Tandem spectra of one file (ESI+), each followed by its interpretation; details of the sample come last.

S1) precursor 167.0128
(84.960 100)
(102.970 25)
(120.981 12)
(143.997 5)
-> Reads as inorganic or metal-containing ion. Retention time: 4.3 min.

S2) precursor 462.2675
(81.070 6) = C6H9+
(85.065 7) = C5H9O+
(95.085 12) = C7H11+
(105.070 7) = C8H9+
(107.085 6) = C8H11+
(119.086 5) = C9H11+
(126.022 100) = C2H8NO3S+
(133.102 4) = C10H13+
(143.085 4) = C11H11+
(145.101 11) = C11H13+
(147.117 7) = C11H15+
(157.101 7) = C12H13+
(159.116 16) = C12H15+
(171.117 6) = C13H15+
(183.117 6) = C14H15+
(185.132 6) = C14H17+
(187.148 5) = C14H19+
(199.148 13) = C15H19+
(208.063 24) = C7H14NO4S+
(209.132 34) = C16H17+
(211.148 6) = C16H19+
(213.163 16) = C16H21+
(225.164 7) = C17H21+
(227.143 33) = C16H19O+
(227.179 18) = C17H23+
(241.158 5) = C17H21O+
(241.195 5) = C18H25+
(295.241 6) = C22H31+
(319.242 40) = C24H31+
(337.252 65) = C24H33O+
(338.255 4)
(462.268 57) = C26H40NO4S+ precursor
-> Tentative composition C26H40NO4S+. Retention time: 4.1 min.

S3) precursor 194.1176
(58.066 18) = C3H8N+
(71.952 25)
(107.049 3) = C7H7O+ (loss of C4H9NO)
(111.968 5)
(112.978 6)
(129.979 3)
(130.989 11)
(135.044 58) = C8H7O2+ (loss of C3H9N)
(194.117 100) = C11H16NO2+ precursor
-> Ion C11H16NO2+, likely [M]+ of C11H16NO2; structure open. Retention time: 4.2 min.
Structure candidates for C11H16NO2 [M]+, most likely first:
(4-carboxyphenyl)methyl-trimethylazanium, C[N+](C)(C)Cc1ccc(C(=O)O)cc1, p=0.48
(3-carboxyphenyl)methyl-trimethylazanium, C[N+](C)(C)Cc1cccc(C(=O)O)c1, p=0.03
something else, p=0.49

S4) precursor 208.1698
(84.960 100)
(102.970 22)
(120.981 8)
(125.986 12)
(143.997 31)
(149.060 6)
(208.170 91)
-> Tentative composition C13H22NO+. A better scan would help confirm this. Some main peaks are unassigned, so the spectrum may be mixed. Retention time: 4.1 min.

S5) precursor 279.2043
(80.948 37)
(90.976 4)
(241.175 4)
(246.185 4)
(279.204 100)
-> Tentative composition C14H28N2NaO2+. This ion alone may not settle the call. Retention time: 4.1 min.

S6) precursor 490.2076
(57.915 5)
(82.979 6)
(90.062 5)
(96.020 5)
(101.958 6)
(112.076 66) = C6H10NO+
(156.815 6)
(169.065 13) = C12H9O+
(197.059 11) = C13H9O2+
(201.090 12) = C13H13O2+
(229.086 100) = C14H13O3+
(314.176 48)
(341.054 6)
(461.138 7)
-> Ion C25H32NO9+, likely [M+H]+ of C25H31NO9; structure open. Retention time: 4.1 min.
Structure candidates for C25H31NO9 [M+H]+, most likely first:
COc1cc(C=CC=CC=CC(=O)N2CCCCC2)ccc1OC1OC(C(=O)O)C(O)C(O)C1O (in silico), p=0.15
something else, p=0.85

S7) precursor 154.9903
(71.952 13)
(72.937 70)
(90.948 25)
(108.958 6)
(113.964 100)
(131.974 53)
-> Reads as inorganic or metal-containing ion. Retention time: 4.2 min.

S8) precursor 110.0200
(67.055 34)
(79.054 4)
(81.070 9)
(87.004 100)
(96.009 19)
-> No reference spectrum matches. No formula scored well. Retention time: 4.1 min.

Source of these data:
Species: Homo sapiens
MS platform: Q Exactive
Preparation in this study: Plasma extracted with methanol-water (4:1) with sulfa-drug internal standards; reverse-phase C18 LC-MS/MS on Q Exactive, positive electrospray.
Sample metadata: material: blood plasma; sampling clock time: 11:15; time: Visit1; method: C18 positive mode Q Exactive; clinical group: sleep deprivation; extract: methanol-water (4:1)
Dataset: ONR Primary - Human-Plasma
Keywords: GNPS, metabolomics, sleep, humans
